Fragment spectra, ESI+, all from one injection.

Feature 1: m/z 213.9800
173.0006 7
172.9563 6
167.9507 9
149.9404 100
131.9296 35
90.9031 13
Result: Likely inorganic or metal-containing ion. Eluted at 7.0 min.

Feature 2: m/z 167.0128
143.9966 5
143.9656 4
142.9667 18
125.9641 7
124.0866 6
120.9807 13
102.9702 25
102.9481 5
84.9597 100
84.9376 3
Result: Likely inorganic or metal-containing ion. Eluted at 6.8 min.

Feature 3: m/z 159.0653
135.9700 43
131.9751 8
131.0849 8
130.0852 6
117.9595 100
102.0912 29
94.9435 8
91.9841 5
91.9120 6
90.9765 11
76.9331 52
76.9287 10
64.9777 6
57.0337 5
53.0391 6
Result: Likely inorganic or metal-containing ion. Eluted at 6.5 min.

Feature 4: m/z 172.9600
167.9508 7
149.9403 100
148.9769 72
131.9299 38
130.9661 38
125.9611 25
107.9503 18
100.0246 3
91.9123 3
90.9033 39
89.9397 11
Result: Likely inorganic or metal-containing ion. Eluted at 6.6 min.

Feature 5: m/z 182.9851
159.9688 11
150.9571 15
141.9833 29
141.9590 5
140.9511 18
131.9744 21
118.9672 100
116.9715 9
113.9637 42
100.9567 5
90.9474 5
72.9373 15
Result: Likely inorganic or metal-containing ion. Eluted at 6.4 min.

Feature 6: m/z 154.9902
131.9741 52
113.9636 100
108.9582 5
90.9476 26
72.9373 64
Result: Likely inorganic or metal-containing ion. Eluted at 6.9 min.

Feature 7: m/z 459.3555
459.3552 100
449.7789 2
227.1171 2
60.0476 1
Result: Best ion formula, uncertain: C26H48N2NaO3+. This ion alone may not settle the call. Eluted at 6.3 min.

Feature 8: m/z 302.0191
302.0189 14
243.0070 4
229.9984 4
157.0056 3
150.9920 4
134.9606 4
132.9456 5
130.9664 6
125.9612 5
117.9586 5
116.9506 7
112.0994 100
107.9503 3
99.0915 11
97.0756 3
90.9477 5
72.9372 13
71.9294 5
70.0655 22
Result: By mass alone: 99.0915 C5H11N2+, 70.0655 C4H8N+. Commonly read as 70.0655 (proline immonium), though other structures fit. No confident formula. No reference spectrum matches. Eluted at 6.8 min.

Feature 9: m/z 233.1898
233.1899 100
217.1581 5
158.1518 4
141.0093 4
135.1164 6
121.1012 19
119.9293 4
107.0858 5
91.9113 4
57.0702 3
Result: C16H25O+; most likely C16H24O as [M+H]+. No structure assigned. Eluted at 6.9 min.
Peak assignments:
- 233.1899: C16H25O+ (precursor)
- 217.1581: C15H21O+ loss of CH4
- 135.1164: C10H15+ loss of C6H10O
- 121.1012: C9H13+
- 107.0858: C8H11+
- 57.0702: C4H9+
Chance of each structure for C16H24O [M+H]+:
- 1-(2,6,6-Trimethyl-2-cyclohexen-1-yl)-1,6-heptadien-3-one, C=CCCC(=O)C=CC1C(C)=CCCC1(C)C, p=0.46
- CC1=CC(=CC(=O)C2CCCC2)CC(C)(C)C1, p=0.07
- 1-(2,6,6-trimethylcyclohex-2-en-1-yl)hepta-1,4-dien-3-one, CCC=CC(=O)C=CC1C(C)=CCCC1(C)C, p=0.06
- something else, p=0.41

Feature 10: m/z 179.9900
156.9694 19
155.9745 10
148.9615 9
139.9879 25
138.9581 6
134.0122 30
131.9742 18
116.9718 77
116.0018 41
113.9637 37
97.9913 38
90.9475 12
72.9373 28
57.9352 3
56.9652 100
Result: Likely inorganic or metal-containing ion. Eluted at 6.7 min.

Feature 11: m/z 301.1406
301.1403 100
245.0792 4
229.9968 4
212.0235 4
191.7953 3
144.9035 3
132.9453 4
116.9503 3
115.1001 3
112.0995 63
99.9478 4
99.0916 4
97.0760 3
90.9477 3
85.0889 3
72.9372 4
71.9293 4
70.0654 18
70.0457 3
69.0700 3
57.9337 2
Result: By mass alone: 99.0916 C5H11N2+, 70.0654 C4H8N+. Commonly read as 70.0654 (proline immonium), though other structures fit. Tentative formulas, best first: C14H17N6O2+ 0.17. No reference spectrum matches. Eluted at 6.7 min.

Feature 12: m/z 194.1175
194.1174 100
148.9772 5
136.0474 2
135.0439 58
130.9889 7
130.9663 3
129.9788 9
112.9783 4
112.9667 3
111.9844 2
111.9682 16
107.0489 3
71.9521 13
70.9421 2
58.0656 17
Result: C11H16NO2+; most likely C11H16NO2 as [M]+. No structure assigned. Eluted at 6.7 min.
Peak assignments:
- 194.1174: C11H16NO2+ (precursor)
- 135.0439: C8H7O2+ loss of C3H9N
- 107.0489: C7H7O+ loss of C4H9NO
- 58.0656: C3H8N+
Chance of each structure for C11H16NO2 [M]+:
- (4-carboxyphenyl)methyl-trimethylazanium, C[N+](C)(C)Cc1ccc(C(=O)O)cc1, p=0.48
- (3-carboxyphenyl)methyl-trimethylazanium, C[N+](C)(C)Cc1cccc(C(=O)O)c1, p=0.03
- something else, p=0.49

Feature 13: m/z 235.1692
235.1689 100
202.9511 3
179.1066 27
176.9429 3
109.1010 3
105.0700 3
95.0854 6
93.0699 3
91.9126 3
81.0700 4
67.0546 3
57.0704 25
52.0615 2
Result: Likely 3,5-Ditert-butyl-4-hydroxybenzaldehyde, CC(C)(C)c1cc(C=O)cc(C(C)(C)C)c1O (C15H22O2, [M+H]+). Eluted at 6.3 min.
Peak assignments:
- 235.1689: C15H23O2+ (precursor)
- 179.1066: C11H15O2+ (*c1cc(C=O)cc(C(C)(C)C)c1O)
- 109.1010: C8H13+
- 105.0700: C8H9+
- 95.0854: C7H11+
- 93.0699: C7H9+
- 81.0700: C6H9+
- 67.0546: C5H7+
- 57.0704: C4H9+ (*C(C)(C)C)
Chance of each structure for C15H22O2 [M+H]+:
- 3,5-Ditert-butyl-4-hydroxybenzaldehyde, CC(C)(C)c1cc(C=O)cc(C(C)(C)C)c1O, p=0.79
- 3,5-Di-tert-butylsalicylaldehyde, CC(C)(C)c1cc(C=O)c(O)c(C(C)(C)C)c1, p=0.09
- something else, p=0.12

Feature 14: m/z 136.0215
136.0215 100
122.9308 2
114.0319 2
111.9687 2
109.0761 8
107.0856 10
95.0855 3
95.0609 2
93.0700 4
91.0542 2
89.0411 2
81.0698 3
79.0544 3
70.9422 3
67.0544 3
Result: Best ion formula, uncertain: C7H6NS+. Eluted at 6.5 min.

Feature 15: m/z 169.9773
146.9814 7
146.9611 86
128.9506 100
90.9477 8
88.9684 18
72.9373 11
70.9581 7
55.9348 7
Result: Likely inorganic or metal-containing ion. Eluted at 6.4 min.

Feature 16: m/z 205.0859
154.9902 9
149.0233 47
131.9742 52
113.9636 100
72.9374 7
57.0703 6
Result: The ion is C12H13O3+. A better scan would help confirm this. Some main peaks are unassigned, so the spectrum may be mixed. Eluted at 6.8 min.

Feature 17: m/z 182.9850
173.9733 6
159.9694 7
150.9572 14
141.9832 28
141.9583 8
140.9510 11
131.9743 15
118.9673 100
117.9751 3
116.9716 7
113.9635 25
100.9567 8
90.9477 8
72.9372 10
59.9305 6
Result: Likely inorganic or metal-containing ion. Eluted at 6.9 min.

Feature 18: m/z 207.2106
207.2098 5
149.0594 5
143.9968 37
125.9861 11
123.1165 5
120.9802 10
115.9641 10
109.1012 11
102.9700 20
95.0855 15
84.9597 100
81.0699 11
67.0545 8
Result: The ion is C15H27+. This ion alone may not settle the call. Some main peaks are unassigned, so the spectrum may be mixed. Eluted at 6.4 min.

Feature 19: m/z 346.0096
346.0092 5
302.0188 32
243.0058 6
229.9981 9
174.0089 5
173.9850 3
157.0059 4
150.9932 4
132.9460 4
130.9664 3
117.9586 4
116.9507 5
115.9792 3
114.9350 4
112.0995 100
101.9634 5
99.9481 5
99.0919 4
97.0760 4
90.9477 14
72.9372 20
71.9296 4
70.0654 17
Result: Probably not a sample metabolite as such: iron adduct ion, FeC10H14N2O8+. Eluted at 6.7 min.

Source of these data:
Species: Homo sapiens
Instrument: Q Exactive
Time: Visit1
Sampling clock time: 5:20
Extract: methanol-water (4:1)
Material: blood plasma
Clinical group: sleep deprivation
Method: C18 positive mode Q Exactive
Dataset: ONR Primary - Human-Plasma
Accession: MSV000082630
